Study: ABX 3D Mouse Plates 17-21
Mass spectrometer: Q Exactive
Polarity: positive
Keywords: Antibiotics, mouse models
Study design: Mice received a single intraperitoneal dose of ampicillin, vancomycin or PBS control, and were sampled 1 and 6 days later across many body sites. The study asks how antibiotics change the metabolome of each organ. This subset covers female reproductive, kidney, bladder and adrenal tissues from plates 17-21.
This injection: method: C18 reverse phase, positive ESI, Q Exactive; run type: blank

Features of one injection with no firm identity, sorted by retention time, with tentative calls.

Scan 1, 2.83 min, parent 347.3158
57.070 26 C4H9+
71.086 24 C5H11+
85.101 19 C6H13+
89.060 100
95.085 4 C7H11+
133.086 18
151.097 27 C6H15O4+
292.272 4
Result: [M+H]+ of C20H42O4; probably 2-[2-(2-tetradecoxyethoxy)ethoxy]ethanol, CCCCCCCCCCCCCCOCCOCCOCCO or a near isomer. Likely class: Organooxygen compounds.
Candidates for C20H42O4 [M+H]+, with the chance of each: 2-[2-(2-tetradecoxyethoxy)ethoxy]ethanol, CCCCCCCCCCCCCCOCCOCCOCCO: 0.71 | other: 0.29

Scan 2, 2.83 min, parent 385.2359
81.070 5 C6H9+
109.101 5 C8H13+
121.101 4 C9H13+
160.133 4
245.747 4
247.243 9 C18H31+
287.126 6 C15H20NaO4+
304.881 4
378.940 5
385.235 100 C22H34NaO4+ (precursor)
Result: Best ion formula, uncertain: C22H34NaO4+.
Candidates for C22H34O4 [M+Na]+, with the chance of each: Diheptyl phthalate, CCCCCCCOC(=O)c1ccccc1C(=O)OCCCCCCC: 0.21 | Diisoheptyl phthalate, CC(C)CCCCOC(=O)c1ccccc1C(=O)OCCCCC(C)C: 0.04 | other: 0.75

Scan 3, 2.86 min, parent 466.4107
57.070 29 C4H9+
59.050 3
69.070 4
71.086 26 C5H11+
73.065 3
83.086 3
85.101 20 C6H13+
87.044 2
89.060 100
95.085 2
97.101 3
99.117 3
107.071 2
109.101 7 C8H13+
117.091 3
133.086 40
151.097 3
177.112 8
239.149 23 C10H23O6+
449.383 14 C25H53O6+
450.393 3
Result: [M+NH4]+ of C25H52O6; a weak lead is CCCCCCCCCCCCCCCOCCOCCOCCOCCOCCO or something close to it. Likely class: Organooxygen compounds.
Candidates for C25H52O6 [M+NH4]+, with the chance of each: CCCCCCCCCCCCCCCOCCOCCOCCOCCOCCO: 0.55 | other: 0.45
